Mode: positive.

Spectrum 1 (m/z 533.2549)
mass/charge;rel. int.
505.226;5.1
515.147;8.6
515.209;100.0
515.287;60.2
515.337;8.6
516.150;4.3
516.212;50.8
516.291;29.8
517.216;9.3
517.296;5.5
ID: Best ion formula, uncertain: C33H33N4O3+. A better scan would help confirm this. RT = 10.8 min

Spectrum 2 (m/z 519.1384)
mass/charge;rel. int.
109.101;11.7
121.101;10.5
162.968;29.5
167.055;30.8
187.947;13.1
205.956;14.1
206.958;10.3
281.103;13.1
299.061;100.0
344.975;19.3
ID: Reads as siloxane background ion. A better scan would help confirm this. (p = 0.93). RT = 10.7 min

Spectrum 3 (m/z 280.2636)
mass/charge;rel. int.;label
95.085;12.7;C7H11+
109.100;10.1;C8H13+
121.100;7.5;C9H13+
123.116;9.6;C9H15+
149.131;9.9;C11H17+
161.132;9.2;
245.226;36.1;C18H29+ loss of H2O + NH3
262.105;7.6;
263.236;47.2;C18H31O+ loss of NH3
280.262;100.0;C18H34NO+ (precursor)
ID: Tentatively the lipid FA 18:2 amide (C18H33NO, [M+H]+). (p = 0.69). RT = 10.2 min

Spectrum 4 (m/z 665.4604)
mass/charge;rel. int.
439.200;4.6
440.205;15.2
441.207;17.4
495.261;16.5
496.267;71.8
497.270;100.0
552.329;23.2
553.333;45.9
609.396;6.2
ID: Best ion formula, uncertain: C42H64O4P+. What was isolated is the M+2 isotope of that ion. RT = 11.1 min

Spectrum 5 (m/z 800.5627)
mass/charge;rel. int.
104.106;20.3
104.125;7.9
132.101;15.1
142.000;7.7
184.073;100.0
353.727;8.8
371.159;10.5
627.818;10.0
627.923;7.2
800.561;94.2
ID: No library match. No formula scored well. By mass alone: 132.101 C6H14NO2+, 104.106 C5H14NO+. RT = 10.4 min

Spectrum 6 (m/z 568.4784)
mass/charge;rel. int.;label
57.070;10.0;C4H9+
71.085;18.1;C5H11+
85.101;19.1;C6H13+
87.044;5.3;C4H7O2+
89.059;100.0;
97.101;10.3;C7H13+
107.070;7.1;C4H11O3+
130.086;5.4;
133.085;82.3;
177.111;22.8;
ID: [M+NH4]+ of C30H62O8; a weak lead is CCCCCCCCCCCCCCCCOCCOCCOCCOCCOCCOCCOCCO or something close to it. Class: Organooxygen compounds. (p = 0.67). RT = 11.1 min.
Candidates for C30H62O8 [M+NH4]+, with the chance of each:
CCCCCCCCCCCCCCCCOCCOCCOCCOCCOCCOCCOCCO, p=67%
none of these, p=33%

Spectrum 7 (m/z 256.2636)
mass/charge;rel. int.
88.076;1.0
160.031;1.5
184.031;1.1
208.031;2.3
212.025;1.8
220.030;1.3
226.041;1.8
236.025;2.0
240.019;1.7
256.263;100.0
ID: Best ion formula, uncertain: C16H34NO+. A better scan would help confirm this. RT = 10.5 min

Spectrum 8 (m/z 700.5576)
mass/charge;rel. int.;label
57.070;17.9;C4H9+
59.049;13.1;C3H7O+
71.085;36.4;C5H11+
85.101;37.6;C6H13+
89.059;42.7;C4H9O2+
97.101;11.7;C7H13+
105.000;100.0;
117.090;15.4;C6H13O2+
133.085;36.8;C6H13O3+
177.112;13.6;C8H17O4+
ID: C36H78NO11+; most likely C36H74O11 as [M+NH4]+. No structure assigned. Class: Organooxygen compounds. A better scan would help confirm this. (p = 0.91). RT = 11.1 min.
Candidates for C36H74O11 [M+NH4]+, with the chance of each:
CCCCCCCCCCCCCCCCOCCOCCOCCOCCOCCOCCOCCOCCOCCOCCO, p=45%
none of these, p=55%

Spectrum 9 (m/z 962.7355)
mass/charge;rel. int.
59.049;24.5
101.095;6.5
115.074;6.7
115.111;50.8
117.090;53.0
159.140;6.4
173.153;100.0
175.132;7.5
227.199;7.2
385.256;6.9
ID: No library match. No formula scored well. By mass alone: 173.153 C10H21O2+, 117.090 C6H13O2+, 115.111 C7H15O+, 101.095 C6H13O+, 59.049 C3H7O+. RT = 11.2 min

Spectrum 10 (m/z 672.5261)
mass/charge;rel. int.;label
57.070;7.9;C4H9+
71.085;15.1;C5H11+
73.064;6.5;C4H9O+
85.101;13.0;C6H13+
87.043;8.4;C4H7O2+
89.059;100.0;C4H9O2+
107.070;9.5;C4H11O3+
117.090;6.9;C6H13O2+
133.085;92.8;C6H13O3+
177.111;24.3;C8H17O4+
ID: [M+NH4]+ of C34H70O11; a weak lead is CCCCCCCCCCCCCCOCCOCCOCCOCCOCCOCCOCCOCCOCCOCCO or something close to it. Class: Organooxygen compounds. (p = 0.53). RT = 10.6 min.
Candidates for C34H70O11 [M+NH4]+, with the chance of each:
CCCCCCCCCCCCCCOCCOCCOCCOCCOCCOCCOCCOCCOCCOCCO, p=43%
none of these, p=57%

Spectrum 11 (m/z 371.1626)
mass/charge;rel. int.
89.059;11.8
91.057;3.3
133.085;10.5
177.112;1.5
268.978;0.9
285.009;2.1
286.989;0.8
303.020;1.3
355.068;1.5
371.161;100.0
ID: Reads as siloxane background ion. A better scan would help confirm this. (p = 0.93). RT = 10.2 min

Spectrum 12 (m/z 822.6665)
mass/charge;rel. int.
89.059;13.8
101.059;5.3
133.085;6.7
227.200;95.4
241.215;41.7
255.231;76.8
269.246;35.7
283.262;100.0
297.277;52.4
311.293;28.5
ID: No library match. No formula scored well. By mass alone: 133.085 C6H13O3+, 101.059 C5H9O2+, 89.059 C4H9O2+. RT = 11.1 min

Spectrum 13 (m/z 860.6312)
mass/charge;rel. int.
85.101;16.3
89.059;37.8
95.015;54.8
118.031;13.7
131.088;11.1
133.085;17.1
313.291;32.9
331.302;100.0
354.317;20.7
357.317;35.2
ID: Best ion formula, uncertain: C43H90NO15+. This spectrum alone may not be enough to confirm it. RT = 11.0 min

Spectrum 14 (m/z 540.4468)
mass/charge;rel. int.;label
57.069;4.4;C4H9+
71.085;10.7;C5H11+
85.101;10.1;C6H13+
89.059;91.8;
97.100;4.4;C7H13+
107.070;8.5;C4H11O3+
133.085;100.0;
177.111;25.6;
239.148;3.8;
327.200;12.8;C14H31O8+
ID: [M+NH4]+ of C28H58O8; a weak lead is CCCCCCCCCCCCCCOCCOCCOCCOCCOCCOCCOCCO or something close to it. Class: Organooxygen compounds. (p = 0.58). RT = 10.7 min.
Candidates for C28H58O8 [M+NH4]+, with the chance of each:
CCCCCCCCCCCCCCOCCOCCOCCOCCOCCOCCOCCO, p=58%
none of these, p=42%

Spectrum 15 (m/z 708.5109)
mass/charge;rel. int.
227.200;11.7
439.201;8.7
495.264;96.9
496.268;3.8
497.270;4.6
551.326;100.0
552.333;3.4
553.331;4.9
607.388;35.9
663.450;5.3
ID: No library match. Tentative formulas, best first: C44H71NO4P+ (73% of fragment height). RT = 11.1 min

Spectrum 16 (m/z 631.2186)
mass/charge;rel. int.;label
523.173;2.6;
526.197;3.8;
527.204;11.0;
528.212;5.5;
555.200;18.3;C34H27N4O4+ loss of C2H4O3
571.195;14.7;C34H27N4O5+ loss of C2H4O2
572.197;2.5;
587.226;18.6;C35H31N4O5+ loss of CO2
588.229;2.3;
631.216;100.0;C36H31N4O7+ (precursor)
ID: C36H31N4O7+; most likely C36H30N4O7 as [M+H]+. No structure assigned. (p = 0.80). RT = 10.7 min.
Candidates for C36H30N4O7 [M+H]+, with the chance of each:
C=CC1=C(C(=O)OC)c2cc3[nH]c(cc4nc(c5c6[nH]c(cc1n2)c(C)c6C(=O)C5C(=O)OC)C(C=CC(=O)O)=C4C)c(C)c3C=C, p=22%
none of these, p=78%

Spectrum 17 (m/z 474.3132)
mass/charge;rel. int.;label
174.104;100.0;
197.115;7.1;
236.150;6.2;
262.975;6.4;
306.124;14.8;C16H21NO3P+
340.329;6.3;
362.187;80.7;C20H29NO3P+
418.245;20.5;
456.361;10.3;
459.210;10.6;
ID: Best ion formula, uncertain: C28H45NO3P+. Class: Benzene and substituted derivatives. A better scan would help confirm this. (p = 0.71). RT = 10.8 min.
Candidates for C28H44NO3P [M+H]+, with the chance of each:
CC(C)(C)c1ccc(OP(N)(=O)Oc2ccc(C(C)(C)C)cc2C(C)(C)C)c(C(C)(C)C)c1 (in silico), p=11%
none of these, p=89%

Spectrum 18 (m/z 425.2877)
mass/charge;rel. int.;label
81.070;2.4;C6H9+
95.085;3.0;C7H11+
107.085;2.2;C8H11+
109.101;2.5;C8H13+
119.085;2.3;C9H11+
123.116;3.0;C9H15+
163.148;2.1;C12H19+
407.288;4.6;
407.335;3.6;
425.287;100.0;C22H42NaO6+ (precursor)
ID: Best ion formula, uncertain: C22H42NaO6+. A better scan would help confirm this. (p = 0.76). RT = 10.6 min

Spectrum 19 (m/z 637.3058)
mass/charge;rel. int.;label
133.101;5.1;C10H13+
147.116;6.1;C11H15+
184.073;11.0;C9H12O4+•
295.107;6.3;
337.022;36.2;C11H15O8P2+
393.084;50.3;C15H23O8P2+
411.265;5.8;C23H40O4P+
469.116;10.4;C21H27O8P2+
525.177;85.2;C25H35O8P2+
581.240;100.0;C29H43O8P2+ loss of C4H8
ID: Tentatively CC(C)(C)c1ccc(OP2(=O)OCC3(CO2)COP(=O)(Oc2ccc(C(C)(C)C)cc2C(C)(C)C)OC3)c(C(C)(C)C)c1 (C33H50O8P2, [M+H]+). (p = 0.63). RT = 10.5 min.
Candidates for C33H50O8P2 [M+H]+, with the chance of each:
CC(C)(C)c1ccc(OP2(=O)OCC3(CO2)COP(=O)(Oc2ccc(C(C)(C)C)cc2C(C)(C)C)OC3)c(C(C)(C)C)c1, p=63%
none of these, p=37%

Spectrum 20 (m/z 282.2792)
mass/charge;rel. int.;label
83.085;16.8;C6H11+
95.085;13.4;C7H11+
97.101;22.8;C7H13+
111.116;15.4;C8H15+
114.091;15.8;C6H12NO+
135.116;16.4;C10H15+
149.132;15.6;C11H17+
247.242;41.8;C18H31+ loss of H2O + NH3
265.252;34.3;C18H33O+ loss of NH3
282.279;100.0;C18H36NO+ (precursor)
ID: Tentatively the lipid FA 18:1 amide (C18H35NO, [M+H]+). (p = 0.51). RT = 10.5 min

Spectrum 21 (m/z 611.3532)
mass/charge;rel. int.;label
323.086;3.0;
367.112;4.6;C12H25NaO9P+
411.138;48.5;C14H29NaO10P+
412.141;6.9;
469.349;8.4;C25H50NaO6+
513.375;2.6;
531.385;80.4;C27H56NaO8+ loss of HPO3
532.389;23.6;
593.341;6.8;C27H55NaO10P+ loss of H2O
611.352;100.0;C27H57NaO11P+ (precursor)
ID: Best ion formula, uncertain: C27H57NaO11P+. (p = 0.60). RT = 9.8 min.
Candidates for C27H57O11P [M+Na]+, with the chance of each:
CCCCCCCCCCCCCOCCOCCOCCOCCOCCOCCOCCOP(=O)(O)O (in silico), p=14%
none of these, p=86%

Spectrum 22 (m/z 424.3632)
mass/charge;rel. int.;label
71.085;26.4;C5H11+
85.101;28.7;C6H13+
89.059;100.0;
95.085;23.2;C7H11+
133.085;99.7;
230.154;50.7;
239.147;28.7;C10H23O6+
248.165;41.3;
406.317;44.1;
424.367;42.5;
ID: [M+NH4]+ of C22H46O6; probably Laureth-5, CCCCCCCCCCCCOCCOCCOCCOCCOCCO or a near isomer. (p = 0.77). RT = 10.9 min.
Candidates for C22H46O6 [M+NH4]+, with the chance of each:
Laureth-5, CCCCCCCCCCCCOCCOCCOCCOCCOCCO, p=77%
none of these, p=23%

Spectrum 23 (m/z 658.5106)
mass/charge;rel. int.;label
87.044;5.9;C4H7O2+
89.059;85.7;C4H9O2+
107.070;6.7;C4H11O3+
130.086;3.4;
131.070;3.4;
133.085;100.0;C6H13O3+
177.112;24.4;C8H17O4+
227.201;3.8;
ID: C33H72NO11+; most likely C33H68O11 as [M+NH4]+. No structure assigned. Class: Organooxygen compounds. (p = 0.77). RT = 10.3 min.
Candidates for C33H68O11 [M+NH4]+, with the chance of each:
C13-Alcohol-10-ethoxylate, CCCCCCCCCCCCCOCCOCCOCCOCCOCCOCCOCCOCCOCCOCCO, p=23%
CCCCCCCCCCCC(C)OCCOCCOCCOCCOCCOCCOCCOCCOCCOCCO, p=20%
CC(C)CCCCCCCCCCOCCOCCOCCOCCOCCOCCOCCOCCOCCOCCO, p=5%
none of these, p=52%

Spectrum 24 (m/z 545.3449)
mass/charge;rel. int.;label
71.085;17.4;C5H11+
85.101;16.2;C6H13+
89.059;56.1;C4H9O2+
124.999;100.0;C2H6O4P+
133.086;56.7;C6H13O3+
169.026;83.7;C4H10O5P+
177.112;17.4;C8H17O4+
213.052;22.7;C6H14O6P+
257.078;21.4;C8H18O7P+
363.140;53.7;C12H28O10P+
ID: [M+H]+ of C25H53O10P; a weak lead is CCCCCCCCCCCCCOCCOCCOCCOCCOCCOCCOP(=O)(O)O or something close to it. Class: Organic phosphoric acids and derivatives. (p = 0.51). RT = 10.2 min.
Candidates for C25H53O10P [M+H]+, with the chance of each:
CCCCCCCCCCCCCOCCOCCOCCOCCOCCOCCOP(=O)(O)O, p=18%
CC(C)CCCCCCCCCCOCCOCCOCCOCCOCCOCCOP(=O)(O)O, p=8%
none of these, p=74%

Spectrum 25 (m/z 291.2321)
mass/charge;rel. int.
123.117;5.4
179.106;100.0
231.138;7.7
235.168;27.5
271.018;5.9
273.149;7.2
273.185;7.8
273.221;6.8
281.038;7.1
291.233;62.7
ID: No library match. Tentative formulas, best first: C19H31O2+ (50% of fragment height). The first would be C19H30O2 as [M+H]+. Assuming C19H31O2+: fragment formulas: 235.168 C15H23O2+, 179.106 C11H15O2+, 123.117 C9H15+. Neutral losses: C4H8 to 235.168. RT = 10.3 min

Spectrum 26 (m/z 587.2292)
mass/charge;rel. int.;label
482.207;3.1;
483.215;7.7;
484.222;4.4;
511.210;14.4;C33H27N4O2+ loss of C2H4O3
512.215;5.3;
527.206;13.5;C33H27N4O3+ loss of C2H4O2
528.209;5.5;
543.237;17.9;C34H31N4O3+ loss of CO2
544.241;6.6;
587.226;100.0;C35H31N4O5+ (precursor)
ID: Best ion formula, uncertain: C35H31N4O5+. A better scan would help confirm this. (p = 0.73). RT = 10.8 min.
Candidates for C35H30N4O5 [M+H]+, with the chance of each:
C=CC1=C(C)c2cc3[nH]c(c(C=CC(=O)O)c3C)c3c4nc(cc5[nH]c(cc1n2)c(C)c5C=C)C(C)=C4C(=O)C3C(=O)OC, p=27%
none of these, p=73%

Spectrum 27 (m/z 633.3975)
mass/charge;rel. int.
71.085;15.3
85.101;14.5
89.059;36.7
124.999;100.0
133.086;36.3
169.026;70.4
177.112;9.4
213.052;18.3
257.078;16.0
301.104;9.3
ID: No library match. Tentative formulas, best first: C29H62O12P+ (97% of fragment height); C34H58NaO9+ (97% of fragment height). By mass alone: 133.086 C6H13O3+, 89.059 C4H9O2+, 85.101 C6H13+, 71.085 C5H11+. RT = 9.9 min

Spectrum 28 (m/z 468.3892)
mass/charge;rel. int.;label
57.069;7.2;C4H9+
71.085;16.0;C5H11+
85.101;17.2;C6H13+
89.059;100.0;
107.070;7.5;C4H11O3+
133.085;91.7;
177.111;24.4;
195.122;5.7;C8H19O5+
239.148;6.1;C10H23O6+
283.174;16.5;C12H27O7+
ID: C24H54NO7+; most likely C24H50O7 as [M+NH4]+. No structure assigned. Class: Organooxygen compounds. (p = 0.81). RT = 11.0 min.
Candidates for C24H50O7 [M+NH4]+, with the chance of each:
Hexaethylene glycol monododecyl ether, CCCCCCCCCCCCOCCOCCOCCOCCOCCOCCO, p=38%
CCCCCCCCCCC(C)OCCOCCOCCOCCOCCOCCO (in silico), p=5%
none of these, p=57%

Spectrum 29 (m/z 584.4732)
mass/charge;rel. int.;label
87.043;3.4;
89.059;81.1;C4H9O2+
107.070;7.1;C4H11O3+
130.086;3.3;
133.085;100.0;C6H13O3+
177.112;25.9;C8H17O4+
283.173;3.4;
327.202;4.0;
371.227;7.3;C16H35O9+
ID: [M+NH4]+ of C30H62O9; a weak lead is CCCCCCCCCCCCCCOCCOCCOCCOCCOCCOCCOCCOCCO or something close to it. Class: Organooxygen compounds. (p = 0.59). RT = 10.6 min.
Candidates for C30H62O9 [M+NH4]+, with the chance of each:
CCCCCCCCCCCCCCOCCOCCOCCOCCOCCOCCOCCOCCO, p=59%
none of these, p=41%

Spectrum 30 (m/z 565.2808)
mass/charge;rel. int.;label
124.005;4.3;
306.208;12.7;C21H26N2+•
307.211;14.1;C16H27N4O2+
324.219;7.6;
325.222;9.9;
529.412;2.7;
533.252;2.9;C33H33N4O3+ loss of CH4O
537.286;2.7;
547.268;6.8;C34H35N4O3+ loss of H2O
565.278;100.0;C34H37N4O4+ (precursor)
ID: Best ion formula, uncertain: C34H37N4O4+. Class: Tetrapyrroles and derivatives. (p = 0.66). RT = 11.0 min

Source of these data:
Source given for the study: environmental samples
Instrument: LTQ Orbitrap Elite
Material: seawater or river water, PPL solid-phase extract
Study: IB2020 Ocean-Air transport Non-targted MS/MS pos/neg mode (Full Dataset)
